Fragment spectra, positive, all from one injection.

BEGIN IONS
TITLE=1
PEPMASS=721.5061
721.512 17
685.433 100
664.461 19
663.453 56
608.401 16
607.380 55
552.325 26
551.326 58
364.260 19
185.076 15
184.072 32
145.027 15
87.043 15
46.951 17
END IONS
Best ion formula, uncertain: C44H70N2O4P+. This ion alone may not settle the call. RT = 586 s

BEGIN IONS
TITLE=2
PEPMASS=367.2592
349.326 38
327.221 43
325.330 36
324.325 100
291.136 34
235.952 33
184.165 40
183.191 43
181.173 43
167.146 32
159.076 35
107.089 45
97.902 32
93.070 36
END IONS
Small ions: 159.076 C6H11N2O3+, 93.070 C7H9+. RT = 576 s

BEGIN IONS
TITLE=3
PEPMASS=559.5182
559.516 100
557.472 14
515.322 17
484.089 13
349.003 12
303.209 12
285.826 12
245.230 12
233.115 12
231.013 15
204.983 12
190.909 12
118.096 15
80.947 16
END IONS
Best ion formula, uncertain: C34H68N2NaO2+. This ion alone may not settle the call. RT = 636 s

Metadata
Sample origin: Mus musculus
Mass spectrometer: maXis
This injection: genotype: germ free; health: healthy; sex: female; extract: ethanol-water (9:1); method: extraction ethanol-water (9:1); C18 positive ESI
Dataset: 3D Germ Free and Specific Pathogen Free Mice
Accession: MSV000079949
